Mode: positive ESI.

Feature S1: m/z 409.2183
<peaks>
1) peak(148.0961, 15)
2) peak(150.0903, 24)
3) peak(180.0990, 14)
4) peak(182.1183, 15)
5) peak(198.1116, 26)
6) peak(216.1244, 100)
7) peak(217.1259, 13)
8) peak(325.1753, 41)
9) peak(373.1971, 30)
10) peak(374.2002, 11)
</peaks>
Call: Losses from the precursor: 2 H2O to 373.1971. No confident formula. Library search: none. It comes off at 81 s.

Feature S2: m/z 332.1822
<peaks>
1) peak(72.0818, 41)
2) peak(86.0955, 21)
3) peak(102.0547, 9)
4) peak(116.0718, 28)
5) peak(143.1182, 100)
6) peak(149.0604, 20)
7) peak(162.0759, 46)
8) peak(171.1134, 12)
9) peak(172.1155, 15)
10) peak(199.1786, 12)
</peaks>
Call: Tentative composition C14H26N3O6+. This spectrum alone may not be enough to confirm it. It comes off at 90 s.
Assigned peaks: m/z 72.0818 C4H10N+; m/z 102.0547 C4H8NO2+; m/z 143.1182 C7H15N2O+ (C7H11NO5 lost); m/z 149.0604 C9H9O2+ (C5H17N3O4 lost); m/z 162.0759 C6H12NO4+ (C8H14N2O2 lost); m/z 171.1134 C8H15N2O2+ (C6H11NO4 lost)

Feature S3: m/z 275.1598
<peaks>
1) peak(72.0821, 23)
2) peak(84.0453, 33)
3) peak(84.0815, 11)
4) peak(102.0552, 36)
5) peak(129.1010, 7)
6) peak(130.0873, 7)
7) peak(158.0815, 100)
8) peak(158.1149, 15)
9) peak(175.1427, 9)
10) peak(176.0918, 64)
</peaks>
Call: Low-mass fragments fit 158.0815 C7H12NO3+, 102.0552 C4H8NO2+. Candidate ion formulas, none certain: C12H23N2O5+ (38% of fragment height). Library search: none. It comes off at 98 s.

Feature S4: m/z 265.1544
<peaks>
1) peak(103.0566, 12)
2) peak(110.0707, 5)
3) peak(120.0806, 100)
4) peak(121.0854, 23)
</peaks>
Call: [M+H]+ of C14H20N2O3; a weak lead is Phenylalanylvaline, CC(C)C(NC(=O)C(N)Cc1ccccc1)C(=O)O or something close to it. Likely class: Carboxylic acids and derivatives. It comes off at 100 s.
Assigned peaks: m/z 120.0806 C8H10N+ (C6H11NO3 lost)
Possible structures for C14H20N2O3 [M+H]+ (probability): Phenylalanylvaline, CC(C)C(NC(=O)C(N)Cc1ccccc1)C(=O)O (0.67); other (0.33)

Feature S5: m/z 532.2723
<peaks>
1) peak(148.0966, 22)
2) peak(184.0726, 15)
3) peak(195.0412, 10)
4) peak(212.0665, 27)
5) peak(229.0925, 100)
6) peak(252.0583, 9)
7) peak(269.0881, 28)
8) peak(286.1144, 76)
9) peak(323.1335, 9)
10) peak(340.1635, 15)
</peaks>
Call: Low-mass fragments fit 148.0966 C6H14NO3+. No confident formula. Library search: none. It comes off at 113 s.

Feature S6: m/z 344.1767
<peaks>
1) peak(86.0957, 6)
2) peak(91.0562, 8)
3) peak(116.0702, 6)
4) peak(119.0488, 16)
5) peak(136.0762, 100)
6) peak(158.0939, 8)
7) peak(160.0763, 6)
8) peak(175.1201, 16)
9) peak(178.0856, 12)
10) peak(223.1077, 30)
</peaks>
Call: Low-mass fragments fit 136.0762 C8H10NO+, 116.0702 C5H10NO2+. Commonly read as 136.0762 (tyrosine immonium), though other structures fit. No confident formula. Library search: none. It comes off at 123 s.

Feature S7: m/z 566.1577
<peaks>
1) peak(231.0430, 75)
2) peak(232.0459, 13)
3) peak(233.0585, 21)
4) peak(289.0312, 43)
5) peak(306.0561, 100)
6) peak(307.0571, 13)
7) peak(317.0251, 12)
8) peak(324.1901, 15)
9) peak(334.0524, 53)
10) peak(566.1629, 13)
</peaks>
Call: No confident formula. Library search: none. It comes off at 129 s.

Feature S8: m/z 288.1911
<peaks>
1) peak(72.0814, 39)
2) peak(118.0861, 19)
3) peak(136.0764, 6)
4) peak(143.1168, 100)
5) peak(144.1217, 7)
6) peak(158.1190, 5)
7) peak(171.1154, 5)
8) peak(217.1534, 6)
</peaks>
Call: Low-mass fragments fit 118.0861 C5H12NO2+, 72.0814 C4H10N+. No confident formula. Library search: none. It comes off at 131 s.

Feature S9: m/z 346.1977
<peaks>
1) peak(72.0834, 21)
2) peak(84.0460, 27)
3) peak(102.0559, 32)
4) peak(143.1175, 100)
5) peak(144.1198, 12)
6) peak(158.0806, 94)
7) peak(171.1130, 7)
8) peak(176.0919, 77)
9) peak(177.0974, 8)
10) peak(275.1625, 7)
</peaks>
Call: Ion C15H28N3O6+, likely [M+H]+ of C15H27N3O6; structure open. It comes off at 139 s.
Assigned peaks: m/z 102.0559 C4H8NO2+; m/z 143.1175 C7H15N2O+; m/z 158.0806 C7H12NO3+ (C8H16N2O3 lost); m/z 171.1130 C8H15N2O2+ (C7H13NO4 lost); m/z 176.0919 C7H14NO4+ (C8H14N2O2 lost)
Possible structures for C15H27N3O6 [M+H]+ (probability): CCOC(=O)C(CCC(=O)O)NC(=O)C(NC(=O)C(C)N)C(C)C (in silico) (0.14); other (0.86)

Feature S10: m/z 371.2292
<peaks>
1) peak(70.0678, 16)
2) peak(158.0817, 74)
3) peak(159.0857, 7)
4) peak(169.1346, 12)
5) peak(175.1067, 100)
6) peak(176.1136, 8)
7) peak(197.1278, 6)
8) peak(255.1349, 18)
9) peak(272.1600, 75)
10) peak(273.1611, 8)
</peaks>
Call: Ion C17H31N4O5+, likely [M+H]+ of C17H30N4O5; structure open. It comes off at 149 s.
Assigned peaks: m/z 158.0817 C7H12NO3+; m/z 169.1346 C9H17N2O+; m/z 197.1278 C10H17N2O2+ (C7H14N2O3 lost); m/z 255.1349 C12H19N2O4+ (C5H12N2O lost); m/z 272.1600 C12H22N3O4+ (C5H9NO lost)
Possible structures for C17H30N4O5 [M+H]+ (probability): CCOC(=O)C(CCC(N)=O)NC(=O)C1CCCN1C(=O)C(N)C(C)C (in silico) (0.14); other (0.86)

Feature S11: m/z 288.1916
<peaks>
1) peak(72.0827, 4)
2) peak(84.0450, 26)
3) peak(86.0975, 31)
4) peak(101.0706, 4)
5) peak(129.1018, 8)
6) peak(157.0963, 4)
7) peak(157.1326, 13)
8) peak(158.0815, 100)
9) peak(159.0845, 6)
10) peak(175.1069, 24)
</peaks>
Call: Tentative composition C13H26N3O4+. This spectrum alone may not be enough to confirm it. It comes off at 163 s.
Assigned peaks: m/z 84.0450 C4H6NO+; m/z 129.1018 C6H13N2O+ (C7H13NO3 lost); m/z 158.0815 C7H12NO3+ (C6H14N2O lost); m/z 175.1069 C7H15N2O3+ (C6H11NO lost)

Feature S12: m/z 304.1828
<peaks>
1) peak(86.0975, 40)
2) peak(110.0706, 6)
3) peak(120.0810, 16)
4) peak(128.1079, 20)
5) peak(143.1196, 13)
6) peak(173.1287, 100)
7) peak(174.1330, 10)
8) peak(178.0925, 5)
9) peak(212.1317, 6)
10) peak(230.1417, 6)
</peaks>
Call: Low-mass fragments fit 120.0810 C8H10N+. Commonly read as 120.0810 (phenylalanine immonium), though other structures fit. No confident formula. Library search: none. It comes off at 170 s.

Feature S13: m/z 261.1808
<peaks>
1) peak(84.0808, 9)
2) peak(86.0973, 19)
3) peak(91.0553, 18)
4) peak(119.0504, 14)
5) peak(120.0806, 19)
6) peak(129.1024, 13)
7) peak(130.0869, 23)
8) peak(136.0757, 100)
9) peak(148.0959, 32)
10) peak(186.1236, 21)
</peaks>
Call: Ion C12H25N2O4+, likely [M+H]+ of C12H24N2O4; structure open. Likely class: Carboxylic acids and derivatives. It comes off at 173 s.
Assigned peaks: m/z 84.0808 C5H10N+ (C7H15NO4 lost); m/z 86.0973 C5H12N+ (C7H13NO4 lost); m/z 91.0553 C7H7+ (C5H18N2O4 lost); m/z 120.0806 C8H10N+ (C4H15NO4 lost); m/z 129.1024 C6H13N2O+ (C6H12O3 lost); m/z 130.0869 C6H12NO2+ (C6H13NO2 lost); m/z 136.0757 C8H10NO+ (C4H15NO3 lost); m/z 148.0959 C6H14NO3+ (C6H11NO lost)

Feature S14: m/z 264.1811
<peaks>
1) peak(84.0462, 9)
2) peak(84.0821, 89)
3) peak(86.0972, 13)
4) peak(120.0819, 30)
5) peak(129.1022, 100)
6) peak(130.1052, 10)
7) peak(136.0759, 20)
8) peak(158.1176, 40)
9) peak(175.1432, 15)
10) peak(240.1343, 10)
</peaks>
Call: Low-mass fragments fit 158.1176 C8H16NO2+, 129.1022 C6H13N2O+. No confident formula. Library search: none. It comes off at 175 s.

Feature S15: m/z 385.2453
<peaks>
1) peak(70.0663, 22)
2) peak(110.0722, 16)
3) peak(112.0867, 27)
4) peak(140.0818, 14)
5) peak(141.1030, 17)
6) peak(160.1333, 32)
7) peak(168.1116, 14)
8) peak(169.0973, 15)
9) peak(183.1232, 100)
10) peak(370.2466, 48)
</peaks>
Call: Low-mass fragments fit 169.0973 C8H13N2O2+, 160.1333 C8H18NO2+, 140.0818 C6H10N3O+, 112.0867 C5H10N3+. No confident formula. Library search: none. It comes off at 176 s.

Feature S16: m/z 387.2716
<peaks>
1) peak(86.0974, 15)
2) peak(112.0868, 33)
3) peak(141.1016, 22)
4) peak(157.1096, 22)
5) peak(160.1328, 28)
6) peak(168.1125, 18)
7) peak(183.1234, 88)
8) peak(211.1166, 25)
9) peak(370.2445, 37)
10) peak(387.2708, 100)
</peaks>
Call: Tentative composition C17H35N6O4+. It comes off at 177 s.
Assigned peaks: m/z 86.0974 C5H12N+; m/z 112.0868 C5H10N3+; m/z 141.1016 C7H13N2O+; m/z 160.1328 C8H18NO2+; m/z 168.1125 C8H14N3O+; m/z 183.1234 C8H15N4O+; m/z 370.2445 C17H32N5O4+ (NH3 lost); m/z 387.2708 C17H35N6O4+ precursor

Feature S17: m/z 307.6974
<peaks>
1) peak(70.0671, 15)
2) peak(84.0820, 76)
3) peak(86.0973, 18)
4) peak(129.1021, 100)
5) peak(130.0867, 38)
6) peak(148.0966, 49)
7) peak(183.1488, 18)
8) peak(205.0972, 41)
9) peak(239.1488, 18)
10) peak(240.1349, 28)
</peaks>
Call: No confident formula. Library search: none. It comes off at 178 s.

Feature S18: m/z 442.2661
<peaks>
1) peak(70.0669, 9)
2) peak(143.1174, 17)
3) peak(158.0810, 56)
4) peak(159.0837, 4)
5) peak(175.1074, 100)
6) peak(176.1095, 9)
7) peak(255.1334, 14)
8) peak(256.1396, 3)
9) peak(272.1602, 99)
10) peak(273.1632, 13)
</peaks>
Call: Low-mass fragments fit 158.0810 C7H12NO3+. No confident formula. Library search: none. It comes off at 183 s.

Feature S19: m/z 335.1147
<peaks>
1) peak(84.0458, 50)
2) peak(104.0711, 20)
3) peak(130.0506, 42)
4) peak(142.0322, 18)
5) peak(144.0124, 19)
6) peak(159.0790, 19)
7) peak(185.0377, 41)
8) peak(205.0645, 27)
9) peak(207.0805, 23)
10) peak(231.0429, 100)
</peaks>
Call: Low-mass fragments fit 130.0506 C5H8NO3+, 104.0711 C4H10NO2+. No confident formula. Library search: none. It comes off at 185 s.

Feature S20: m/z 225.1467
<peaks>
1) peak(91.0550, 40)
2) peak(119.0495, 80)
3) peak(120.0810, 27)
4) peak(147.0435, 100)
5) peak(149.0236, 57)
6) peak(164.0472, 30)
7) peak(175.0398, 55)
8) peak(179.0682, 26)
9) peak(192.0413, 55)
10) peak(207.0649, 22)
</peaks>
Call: No confident formula. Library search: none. It comes off at 189 s.

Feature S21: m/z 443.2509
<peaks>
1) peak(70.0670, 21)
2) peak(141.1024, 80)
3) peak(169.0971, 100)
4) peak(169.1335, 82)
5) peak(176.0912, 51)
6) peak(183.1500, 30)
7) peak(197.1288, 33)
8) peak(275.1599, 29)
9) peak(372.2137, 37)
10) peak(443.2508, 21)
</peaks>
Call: Low-mass fragments fit 169.1335 C9H17N2O+, 169.0971 C8H13N2O2+, 141.1024 C7H13N2O+. No confident formula. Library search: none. It comes off at 193 s.

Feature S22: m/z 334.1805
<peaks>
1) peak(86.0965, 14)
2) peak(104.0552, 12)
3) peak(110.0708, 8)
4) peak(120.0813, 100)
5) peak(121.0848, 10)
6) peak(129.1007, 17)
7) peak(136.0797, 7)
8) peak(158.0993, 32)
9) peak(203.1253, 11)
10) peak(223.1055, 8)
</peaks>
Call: Low-mass fragments fit 120.0813 C8H10N+, 110.0708 C5H8N3+, 86.0965 C5H12N+. Commonly read as 120.0813 (phenylalanine immonium), though other structures fit. No confident formula. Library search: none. It comes off at 194 s.

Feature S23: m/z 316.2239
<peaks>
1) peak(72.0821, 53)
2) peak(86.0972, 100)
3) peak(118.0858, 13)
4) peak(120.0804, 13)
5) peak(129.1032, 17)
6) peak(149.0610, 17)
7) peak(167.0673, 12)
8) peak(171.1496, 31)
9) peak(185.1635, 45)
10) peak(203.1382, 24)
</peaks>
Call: Tentative composition C15H30N3O4+. It comes off at 194 s.
Assigned peaks: m/z 86.0972 C5H12N+; m/z 118.0858 C5H12NO2+ (C10H18N2O2 lost); m/z 120.0804 C8H10N+ (C7H20N2O4 lost); m/z 129.1032 C6H13N2O+ (C9H17NO3 lost); m/z 171.1496 C9H19N2O+ (C6H11NO3 lost); m/z 203.1382 C9H19N2O3+ (C6H11NO lost)

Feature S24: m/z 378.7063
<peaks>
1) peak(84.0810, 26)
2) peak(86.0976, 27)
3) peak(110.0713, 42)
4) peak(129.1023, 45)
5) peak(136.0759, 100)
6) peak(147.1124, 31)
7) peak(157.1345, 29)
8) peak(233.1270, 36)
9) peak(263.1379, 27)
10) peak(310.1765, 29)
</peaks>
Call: Low-mass fragments fit 147.1124 C6H15N2O2+, 136.0759 C8H10NO+, 129.1023 C6H13N2O+, 110.0713 C5H8N3+, 84.0810 C5H10N+. Commonly read as 136.0759 (tyrosine immonium), 110.0713 (histidine immonium), 84.0810 (lysine or pipecolate immonium), though other structures fit. No confident formula. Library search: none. It comes off at 195 s.

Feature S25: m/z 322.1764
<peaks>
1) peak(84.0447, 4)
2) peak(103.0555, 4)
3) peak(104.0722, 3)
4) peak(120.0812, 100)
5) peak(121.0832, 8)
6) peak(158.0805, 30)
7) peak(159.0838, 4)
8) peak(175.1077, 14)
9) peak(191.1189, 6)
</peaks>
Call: Ion C16H24N3O4+, likely [M+H]+ of C16H23N3O4; structure open. Likely class: Carboxylic acids and derivatives. It comes off at 196 s.
Assigned peaks: m/z 120.0812 C8H10N+; m/z 158.0805 C7H12NO3+ (C9H12N2O lost); m/z 175.1077 C7H15N2O3+ (C9H9NO lost); m/z 191.1189 C11H15N2O+ (C5H9NO3 lost)
Possible structures for C16H23N3O4 [M+H]+ (probability): CC(=O)NCCCC(NC(=O)C(N)Cc1ccccc1)C(=O)O (0.10); Phe-Gly-Val, CC(C)C(NC(=O)CNC(=O)C(N)Cc1ccccc1)C(=O)O (0.05); CCNC(=O)CCC(NC(=O)C(N)Cc1ccccc1)C(=O)O (0.05); other (0.80)

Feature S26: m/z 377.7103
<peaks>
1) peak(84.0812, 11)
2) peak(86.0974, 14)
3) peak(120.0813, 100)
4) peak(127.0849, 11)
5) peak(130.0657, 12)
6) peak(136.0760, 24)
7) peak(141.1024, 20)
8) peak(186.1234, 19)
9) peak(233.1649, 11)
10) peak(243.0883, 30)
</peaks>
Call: Low-mass fragments fit 141.1024 C7H13N2O+, 136.0760 C8H10NO+, 130.0657 C9H8N+, 120.0813 C8H10N+, 84.0812 C5H10N+. Commonly read as 136.0760 (tyrosine immonium), 120.0813 (phenylalanine immonium), though other structures fit. No confident formula. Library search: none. It comes off at 197 s.

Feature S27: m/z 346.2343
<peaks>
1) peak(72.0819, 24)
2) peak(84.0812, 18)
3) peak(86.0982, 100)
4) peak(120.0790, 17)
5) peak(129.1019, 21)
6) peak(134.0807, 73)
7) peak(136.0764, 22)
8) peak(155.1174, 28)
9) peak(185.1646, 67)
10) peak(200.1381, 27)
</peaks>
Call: Low-mass fragments fit 136.0764 C8H10NO+, 134.0807 C5H12NO3+, 84.0812 C5H10N+. Commonly read as 136.0764 (tyrosine immonium), 84.0812 (lysine or pipecolate immonium), though other structures fit. No confident formula. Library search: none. It comes off at 198 s.

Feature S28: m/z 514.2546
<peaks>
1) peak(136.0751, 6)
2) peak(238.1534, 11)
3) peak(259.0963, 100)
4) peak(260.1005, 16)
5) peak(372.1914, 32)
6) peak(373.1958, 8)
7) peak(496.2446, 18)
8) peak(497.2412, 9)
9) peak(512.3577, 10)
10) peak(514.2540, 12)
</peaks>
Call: Losses from the precursor: H2O to 496.2446. Candidate ion formulas, none certain: C27H36N3O7+ (75% of fragment height). Top candidate: [M+H]+ of C27H35N3O7. If C27H36N3O7+: fragment formulas: 496.2446 C27H34N3O6+, 372.1914 C20H26N3O4+, 259.0963 C15H15O4+, 136.0751 C8H10NO+. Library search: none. It comes off at 198 s.

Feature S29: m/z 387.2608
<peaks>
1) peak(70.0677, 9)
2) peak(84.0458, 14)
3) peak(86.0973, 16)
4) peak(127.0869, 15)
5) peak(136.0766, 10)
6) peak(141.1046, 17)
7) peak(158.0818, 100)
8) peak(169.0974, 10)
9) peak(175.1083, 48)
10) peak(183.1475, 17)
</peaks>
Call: Ion C18H35N4O5+, likely [M+H]+ of C18H34N4O5; structure open. It comes off at 199 s.
Assigned peaks: m/z 86.0973 C5H12N+; m/z 127.0869 C6H11N2O+; m/z 136.0766 C8H10NO+; m/z 158.0818 C7H12NO3+; m/z 169.0974 C8H13N2O2+; m/z 175.1083 C7H15N2O3+

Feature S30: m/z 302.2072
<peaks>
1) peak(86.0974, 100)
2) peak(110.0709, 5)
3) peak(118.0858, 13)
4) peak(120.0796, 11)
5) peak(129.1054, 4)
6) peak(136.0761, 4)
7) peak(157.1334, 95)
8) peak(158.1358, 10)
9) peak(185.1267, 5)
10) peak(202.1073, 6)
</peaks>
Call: Tentative composition C14H28N3O4+. This spectrum alone may not be enough to confirm it. It comes off at 201 s.
Assigned peaks: m/z 86.0974 C5H12N+; m/z 110.0709 C5H8N3+ (C9H20O4 lost); m/z 118.0858 C5H12NO2+ (C9H16N2O2 lost); m/z 136.0761 C8H10NO+ (C6H18N2O3 lost); m/z 157.1334 C8H17N2O+ (C6H11NO3 lost); m/z 202.1073 C9H16NO4+ (C5H12N2 lost)

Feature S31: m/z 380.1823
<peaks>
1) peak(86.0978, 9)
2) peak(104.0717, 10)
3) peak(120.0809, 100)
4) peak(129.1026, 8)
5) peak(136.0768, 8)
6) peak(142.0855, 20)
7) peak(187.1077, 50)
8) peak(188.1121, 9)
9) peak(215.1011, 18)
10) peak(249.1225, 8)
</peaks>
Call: Low-mass fragments fit 129.1026 C6H13N2O+, 120.0809 C8H10N+. Commonly read as 120.0809 (phenylalanine immonium), though other structures fit. No confident formula. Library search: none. It comes off at 202 s.

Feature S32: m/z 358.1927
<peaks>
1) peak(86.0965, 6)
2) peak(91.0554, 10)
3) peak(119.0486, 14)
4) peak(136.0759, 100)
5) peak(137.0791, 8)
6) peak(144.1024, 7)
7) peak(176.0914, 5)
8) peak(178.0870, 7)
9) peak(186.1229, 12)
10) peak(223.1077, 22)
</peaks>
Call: Low-mass fragments fit 144.1024 C7H14NO2+, 136.0759 C8H10NO+, 86.0965 C5H12N+. Commonly read as 136.0759 (tyrosine immonium), though other structures fit. No confident formula. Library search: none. It comes off at 206 s.

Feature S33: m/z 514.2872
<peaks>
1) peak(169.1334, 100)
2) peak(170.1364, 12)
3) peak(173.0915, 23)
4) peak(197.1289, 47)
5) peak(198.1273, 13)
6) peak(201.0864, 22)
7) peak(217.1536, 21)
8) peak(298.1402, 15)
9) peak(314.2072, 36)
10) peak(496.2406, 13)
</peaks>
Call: Low-mass fragments fit 169.1334 C9H17N2O+. Candidate ion formulas, none certain: C23H40N5O8+ (84% of fragment height). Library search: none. It comes off at 206 s.

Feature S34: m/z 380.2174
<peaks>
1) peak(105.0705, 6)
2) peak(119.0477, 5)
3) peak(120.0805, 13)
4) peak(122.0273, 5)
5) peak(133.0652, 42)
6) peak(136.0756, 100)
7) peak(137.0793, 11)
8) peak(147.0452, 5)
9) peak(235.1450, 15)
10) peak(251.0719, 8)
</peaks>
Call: Ion C19H30N3O5+, likely [M+H]+ of C19H29N3O5; structure open. A better scan would help confirm this. It comes off at 209 s.
Assigned peaks: m/z 105.0705 C8H9+; m/z 120.0805 C8H10N+; m/z 133.0652 C9H9O+; m/z 136.0756 C8H10NO+; m/z 235.1450 C13H19N2O2+ (C6H11NO3 lost)
Possible structures for C19H29N3O5 [M+H]+ (probability): Phe-Ile-Thr, CCC(C)C(NC(=O)C(N)Cc1ccccc1)C(=O)NC(C(=O)O)C(C)O (0.06); CC(C)C(NC(=O)C(N)Cc1ccccc1)C(=O)NC(C(=O)O)C(C)CO (in silico) (0.03); Phe-Thr-Ile, CCC(C)C(NC(=O)C(NC(=O)C(N)Cc1ccccc1)C(C)O)C(=O)O (0.03); other (0.88)

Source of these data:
Source given for the study: food metagenome
Mass spectrometer: maXis
Preparation in this study: Samples extracted in ethanol following FoodOmics protocols; C18 reversed-phase UHPLC with Bruker maXis Impact QTOF, positive polarity, LC-MS and LC-MS/MS.
Extract: ethanol
Material: pineapple
Method: C18 RP-UHPLC, maXis Impact QTOF, positive mode
Treatment: raw
Project: Qiime2 Metabolomics Plugin - Tutorial - Categorical Data
Keywords: categorical data, food
